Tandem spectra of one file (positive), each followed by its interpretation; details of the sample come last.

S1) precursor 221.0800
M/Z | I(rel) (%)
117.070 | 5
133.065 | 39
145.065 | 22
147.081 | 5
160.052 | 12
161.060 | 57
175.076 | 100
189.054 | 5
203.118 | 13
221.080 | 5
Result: Mass differences fit CH2O2 to 175.076, C2H4O2 to 161.060. Small ions: 117.070 C9H9+. Retention time: 185 s.

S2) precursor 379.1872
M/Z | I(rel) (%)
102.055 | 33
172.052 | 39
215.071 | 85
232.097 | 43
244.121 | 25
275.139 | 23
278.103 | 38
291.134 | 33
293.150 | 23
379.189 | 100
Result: Likely calcium adduct ion: CaC13H31N4O6+. Estimated probability 0.62. Retention time: 193 s.

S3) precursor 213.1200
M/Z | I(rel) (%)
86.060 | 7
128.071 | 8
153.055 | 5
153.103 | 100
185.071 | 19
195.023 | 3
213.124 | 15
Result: Small ions: 86.060 C4H8NO+. Retention time: 217 s.

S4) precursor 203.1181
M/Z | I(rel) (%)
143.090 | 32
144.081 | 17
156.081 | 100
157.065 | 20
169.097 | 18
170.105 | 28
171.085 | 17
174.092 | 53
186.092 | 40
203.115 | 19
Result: Ion C12H15N2O+, likely [M+H]+ of C12H14N2O; structure open. Estimated probability 0.89. Retention time: 221 s.
Candidates for C12H14N2O [M+H]+, with the chance of each: 2,3,4,9-tetrahydro-1H-pyrido[3,4-b]indol-1-ylmethanol, OCC1NCCc2c1[nH]c1ccccc21: 0.10; other: 0.90
Fragment ions: 144.081: C10H10N+ loss of C2H5NO; 156.081: C11H10N+ loss of CH5NO; 157.065: C11H9O+ loss of CH6N2; 174.092: C11H12NO+ loss of CH3N; 186.092: C12H12NO+ loss of NH3

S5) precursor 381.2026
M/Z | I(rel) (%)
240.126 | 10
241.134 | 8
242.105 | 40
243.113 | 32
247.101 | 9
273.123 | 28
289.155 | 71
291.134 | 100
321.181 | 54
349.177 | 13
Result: Mass differences fit CH4O to 349.177, C2H4O2 to 321.181. Formula candidates: C19H29N2O6+ 0.24. Retention time: 223 s.

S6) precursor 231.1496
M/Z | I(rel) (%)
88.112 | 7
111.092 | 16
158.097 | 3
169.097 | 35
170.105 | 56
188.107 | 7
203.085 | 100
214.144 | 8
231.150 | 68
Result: Small ions: 111.092 C6H11N2+. Retention time: 226 s.

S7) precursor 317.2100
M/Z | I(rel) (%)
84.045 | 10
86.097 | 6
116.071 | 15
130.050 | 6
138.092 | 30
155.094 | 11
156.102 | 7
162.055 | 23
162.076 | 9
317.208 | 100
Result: Small ions: 138.092 C8H12NO+, 116.071 C5H10NO2+, 86.097 C5H12N+, 84.045 C4H6NO+. Often a marker: 86.097 (leucine or isoleucine immonium), 84.045 (glutamate or glutamine fragment); isomers are possible. Retention time: 228 s.

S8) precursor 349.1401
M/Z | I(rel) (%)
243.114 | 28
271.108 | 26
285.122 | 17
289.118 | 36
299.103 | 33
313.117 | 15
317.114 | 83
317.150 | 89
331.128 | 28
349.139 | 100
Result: Ion C17H21N2O6+, likely [M+H]+ of C17H20N2O6; structure open. Estimated probability 0.71. Retention time: 233 s.
Fragment ions: 271.108: C15H15N2O3+ loss of C2H6O3; 285.122: C13H19NO6+•; 289.118: C15H17N2O4+ loss of C2H4O2; 299.103: C16H15N2O4+ loss of CH6O2; 317.114: C16H17N2O5+ loss of CH4O; 349.139: C17H21N2O6+ (precursor)

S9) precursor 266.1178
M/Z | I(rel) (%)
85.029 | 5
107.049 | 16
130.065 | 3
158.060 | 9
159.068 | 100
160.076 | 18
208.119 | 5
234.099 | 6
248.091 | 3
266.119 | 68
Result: Ion C17H16NO2+, likely [M+H]+ of C17H15NO2; structure open. Estimated probability 0.87. Retention time: 234 s.
Fragment ions: 85.029: C4H5O2+; 107.049: C7H7O+; 158.060: C10H8NO+; 159.068: C10H9NO+•; 160.076: C10H10NO+; 266.119: C17H16NO2+ (precursor)

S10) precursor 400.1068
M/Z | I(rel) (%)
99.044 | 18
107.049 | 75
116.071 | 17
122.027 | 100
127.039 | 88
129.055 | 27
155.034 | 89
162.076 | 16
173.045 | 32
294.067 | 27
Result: Formula candidates: C17H22NO8S+ 0.74. Assuming C17H22NO8S+: peaks explained: 173.045 C7H9O5+, 162.076 C6H12NO4+, 155.034 C7H7O4+, 129.055 C6H9O3+, 127.039 C6H7O3+, 122.027 C3H8NO2S+, 116.071 C5H10NO2+, 107.049 C7H7O+, 99.044 C5H7O2+. Retention time: 239 s.

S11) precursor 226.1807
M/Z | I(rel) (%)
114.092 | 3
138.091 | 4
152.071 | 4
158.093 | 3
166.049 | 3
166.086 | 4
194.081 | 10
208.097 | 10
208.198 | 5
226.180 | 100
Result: Ion formula probably C13H24NO2+. This spectrum alone may not be enough to confirm it. Retention time: 240 s.

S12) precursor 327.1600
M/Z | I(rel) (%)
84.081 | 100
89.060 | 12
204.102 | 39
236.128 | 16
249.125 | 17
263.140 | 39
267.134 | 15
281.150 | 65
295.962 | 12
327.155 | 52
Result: Small ions: 89.060 C4H9O2+, 84.081 C5H10N+. Often a marker: 84.081 (lysine or pipecolate immonium); isomers are possible. Retention time: 242 s.

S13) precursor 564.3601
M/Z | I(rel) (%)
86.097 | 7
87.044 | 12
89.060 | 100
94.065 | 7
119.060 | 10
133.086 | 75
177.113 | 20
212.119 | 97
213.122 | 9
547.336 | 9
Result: [M+NH4]+ of C24H50O13, probably dodecaethylene glycol, OCCOCCOCCOCCOCCOCCOCCOCCOCCOCCOCCOCCO. Likely class: Organooxygen compounds. Estimated probability 0.90. Retention time: 246 s.
Candidates for C24H50O13 [M+NH4]+, with the chance of each: dodecaethylene glycol, OCCOCCOCCOCCOCCOCCOCCOCCOCCOCCOCCOCCO: 0.90; other: 0.10
Fragment ions: 87.044: C4H7O2+; 89.060: C4H9O2+ (*CCOCCO); 133.086: C6H13O3+ (*CCOCCOCCO); 177.113: C8H17O4+ (*CCOCCOCCOCCO)

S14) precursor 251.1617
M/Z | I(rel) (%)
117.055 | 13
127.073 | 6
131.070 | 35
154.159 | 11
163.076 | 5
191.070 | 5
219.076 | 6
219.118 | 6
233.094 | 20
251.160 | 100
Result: Small ions: 131.070 C6H11O3+, 117.055 C5H9O3+. Retention time: 251 s.

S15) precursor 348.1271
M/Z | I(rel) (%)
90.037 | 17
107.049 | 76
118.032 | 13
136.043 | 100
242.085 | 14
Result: Formula candidates: C18H22NO4S+ 0.79. If right, neutral C18H21NO4S, [M+H]+. Assuming C18H22NO4S+: main product ions: 242.085 C11H16NO3S+, 136.043 C4H10NO2S+, 118.032 C4H8NOS+, 107.049 C7H7O+, 90.037 C3H8NS+. Retention time: 252 s.

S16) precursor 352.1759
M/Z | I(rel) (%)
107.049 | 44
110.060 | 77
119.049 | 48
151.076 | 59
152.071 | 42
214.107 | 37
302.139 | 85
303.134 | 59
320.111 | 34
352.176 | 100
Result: Ion formula probably C18H26NO6+. Estimated probability 0.85. Retention time: 256 s.
Candidates for C18H25NO6 [M+H]+, with the chance of each: Senecionine N-oxide, CC=C1CC(C)C(C)(O)C(=O)OCC2=CC[N+]3([O-])CCC(OC1=O)C23: 0.24; CC(=O)NC1C(OCc2ccccc2)OC2COC(C)(C)OC2C1O: 0.09; other: 0.67
Fragment ions: 107.049: C7H7O+; 110.060: C6H8NO+; 119.049: C8H7O+; 151.076: C9H11O2+; 152.071: C8H10NO2+; 214.107: C10H16NO4+; 302.139: C17H20NO4+ loss of CH6O2; 352.176: C18H26NO6+ (precursor)

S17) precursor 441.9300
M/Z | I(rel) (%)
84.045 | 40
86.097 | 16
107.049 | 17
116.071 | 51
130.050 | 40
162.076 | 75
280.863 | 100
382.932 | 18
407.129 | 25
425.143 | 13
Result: Small ions: 162.076 C6H12NO4+, 130.050 C5H8NO3+, 116.071 C5H10NO2+, 107.049 C7H7O+, 86.097 C5H12N+, 84.045 C4H6NO+. Often a marker: 86.097 (leucine or isoleucine immonium), 84.045 (glutamate or glutamine fragment); isomers are possible. Retention time: 256 s.

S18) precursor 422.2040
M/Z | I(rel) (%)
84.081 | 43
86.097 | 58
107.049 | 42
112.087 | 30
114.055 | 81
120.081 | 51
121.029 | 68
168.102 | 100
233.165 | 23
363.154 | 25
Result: Small ions: 168.102 C9H14NO2+, 120.081 C8H10N+, 114.055 C5H8NO2+, 112.087 C5H10N3+, 107.049 C7H7O+, 86.097 C5H12N+, 84.081 C5H10N+. Often a marker: 120.081 (phenylalanine immonium), 86.097 (leucine or isoleucine immonium), 84.081 (lysine or pipecolate immonium); isomers are possible. Formula candidates: C19H28N5O6+ 0.18. Retention time: 257 s.

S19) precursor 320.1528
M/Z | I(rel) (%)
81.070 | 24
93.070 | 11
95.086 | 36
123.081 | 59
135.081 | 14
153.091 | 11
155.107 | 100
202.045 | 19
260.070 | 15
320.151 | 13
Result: Ion formula probably C14H26NO5S+. Estimated probability 0.54. Retention time: 262 s.
Fragment ions: 81.070: C6H9+; 93.070: C7H9+; 95.086: C7H11+; 123.081: C8H11O+; 135.081: C9H11O+; 153.091: C9H13O2+; 155.107: C9H15O2+; 202.045: C12H10OS+•; 320.151: C14H26NO5S+ (precursor)

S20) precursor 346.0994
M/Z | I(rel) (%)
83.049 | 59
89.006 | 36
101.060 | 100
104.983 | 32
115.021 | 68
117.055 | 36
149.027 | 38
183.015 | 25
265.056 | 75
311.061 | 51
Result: Mass differences fit H2O + NH3 to 311.061. Formula candidates: C11H24NO7S2+ 0.87. Assuming C11H24NO7S2+: fragment formulas: 311.061 C11H19O6S2+, 265.056 C10H17O4S2+, 183.015 C5H11O3S2+, 149.027 C5H9O3S+, 117.055 C5H9O3+, 115.021 C5H7OS+, 101.060 C5H9O2+, 89.006 C3H5OS+, 83.049 C5H7O+. Retention time: 264 s.

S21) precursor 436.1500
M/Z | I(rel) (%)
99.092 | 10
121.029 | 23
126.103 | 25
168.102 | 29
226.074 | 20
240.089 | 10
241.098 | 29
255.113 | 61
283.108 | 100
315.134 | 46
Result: Small ions: 168.102 C9H14NO2+, 126.103 C6H12N3+, 99.092 C5H11N2+. Formula candidates: C23H22N3O6+ 0.11; C15H26N5O8S+ 0.09. Retention time: 279 s.

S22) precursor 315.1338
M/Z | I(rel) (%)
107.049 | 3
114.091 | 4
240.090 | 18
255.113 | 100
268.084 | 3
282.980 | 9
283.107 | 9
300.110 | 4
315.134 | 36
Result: [M+H]+ of C17H18N2O4, probably DMCM, CCc1c(C(=O)OC)ncc2[nH]c3cc(OC)c(OC)cc3c12. Estimated probability 0.78. Retention time: 281 s.
Candidates for C17H18N2O4 [M+H]+, with the chance of each: DMCM, CCc1c(C(=O)OC)ncc2[nH]c3cc(OC)c(OC)cc3c12: 0.78; other: 0.22
Fragment ions: 240.090: C14H12N2O2+•; 255.113: C15H15N2O2+ (*c1ncc2[nH]c3cc(OC)c(OC)cc3c2c1CC); 283.107: C16H15N2O3+ loss of CH4O; 315.134: C17H19N2O4+ (precursor)

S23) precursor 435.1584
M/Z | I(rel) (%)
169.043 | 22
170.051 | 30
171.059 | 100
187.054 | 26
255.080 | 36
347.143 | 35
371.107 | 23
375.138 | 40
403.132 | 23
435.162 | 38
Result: Ion formula probably C21H27N2O6S+. Estimated probability 0.78. Retention time: 291 s.
Fragment ions: 169.043: C7H9N2OS+; 170.051: C7H10N2OS+•; 171.059: C7H11N2OS+; 347.143: C18H23N2O3S+ loss of C3H4O3; 371.107: C19H19N2O4S+ loss of C2H8O2; 375.138: C19H23N2O4S+ loss of C2H4O2; 403.132: C20H23N2O5S+ loss of CH4O; 435.162: C21H27N2O6S+ (precursor)

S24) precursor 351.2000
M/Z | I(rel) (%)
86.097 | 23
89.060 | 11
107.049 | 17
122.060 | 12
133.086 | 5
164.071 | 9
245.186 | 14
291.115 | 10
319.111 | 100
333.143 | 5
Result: Small ions: 122.060 C7H8NO+, 107.049 C7H7O+, 89.060 C4H9O2+, 86.097 C5H12N+. Often a marker: 86.097 (leucine or isoleucine immonium); isomers are possible. Retention time: 291 s.

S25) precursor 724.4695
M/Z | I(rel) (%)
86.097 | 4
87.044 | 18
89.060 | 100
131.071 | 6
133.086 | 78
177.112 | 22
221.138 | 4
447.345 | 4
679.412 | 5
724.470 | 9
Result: Ion formula probably C32H70NO16+. Estimated probability 0.59. Retention time: 292 s.
Candidates for C32H66O16 [M+NH4]+, with the chance of each: OCCOCCOCCOCCOCCOCCOCCOCCCCOCCOCCOCCOCCOCCOCCOCCO (in silico): 0.11; CCOCCOCCOCCOCCOCCOCCOCCOCCOCCOCCOCCOCCOCCOCCOCCO: 0.04; other: 0.85
Fragment ions: 87.044: C4H7O2+; 89.060: C4H9O2+; 131.071: C6H11O3+; 133.086: C6H13O3+; 177.112: C8H17O4+; 679.412: C30H63O16+ loss of C2H7N; 724.470: C32H70NO16+ (precursor)

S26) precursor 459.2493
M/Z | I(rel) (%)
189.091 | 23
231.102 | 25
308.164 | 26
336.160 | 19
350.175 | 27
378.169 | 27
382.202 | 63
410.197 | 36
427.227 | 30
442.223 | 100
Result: Ion formula probably C25H35N2O6+. Estimated probability 0.84. Retention time: 298 s.
Fragment ions: 189.091: C12H13O2+; 231.102: C14H15O3+; 308.164: C20H22NO2+; 350.175: C22H24NO3+; 378.169: C23H24NO4+ loss of C2H11NO2; 382.202: C23H28NO4+ loss of C2H7NO2; 410.197: C24H28NO5+ loss of CH7NO; 442.223: C25H32NO6+ loss of NH3

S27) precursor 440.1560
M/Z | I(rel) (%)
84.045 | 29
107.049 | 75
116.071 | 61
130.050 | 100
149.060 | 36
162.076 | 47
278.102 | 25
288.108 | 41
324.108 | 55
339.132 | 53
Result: Ion C20H26NO10+, likely [M+H]+ of C20H25NO10; structure open. Estimated probability 0.84. Retention time: 303 s.
Fragment ions: 84.045: C4H6NO+; 107.049: C7H7O+; 116.071: C5H10NO2+; 130.050: C5H8NO3+; 149.060: C9H9O2+; 162.076: C6H12NO4+; 278.102: C14H16NO5+; 288.108: C12H18NO7+; 324.108: C15H18NO7+; 339.132: C16H21NO7+•

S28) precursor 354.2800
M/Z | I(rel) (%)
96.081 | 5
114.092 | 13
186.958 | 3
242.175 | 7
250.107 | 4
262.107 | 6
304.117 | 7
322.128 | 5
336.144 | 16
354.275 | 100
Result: Small ions: 114.092 C6H12NO+, 96.081 C6H10N+. Retention time: 304 s.

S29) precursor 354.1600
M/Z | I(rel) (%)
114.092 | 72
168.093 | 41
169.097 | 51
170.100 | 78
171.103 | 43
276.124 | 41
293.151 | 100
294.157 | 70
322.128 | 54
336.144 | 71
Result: Small ions: 114.092 C6H12NO+. Retention time: 305 s.

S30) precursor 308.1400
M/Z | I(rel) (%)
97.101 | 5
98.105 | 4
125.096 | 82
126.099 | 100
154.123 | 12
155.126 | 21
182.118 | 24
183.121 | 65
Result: Small ions: 154.123 C9H16NO+, 125.096 C8H13O+. Retention time: 308 s.

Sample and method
Source given for the study: environmental samples
MS platform: Q Exactive
Preparation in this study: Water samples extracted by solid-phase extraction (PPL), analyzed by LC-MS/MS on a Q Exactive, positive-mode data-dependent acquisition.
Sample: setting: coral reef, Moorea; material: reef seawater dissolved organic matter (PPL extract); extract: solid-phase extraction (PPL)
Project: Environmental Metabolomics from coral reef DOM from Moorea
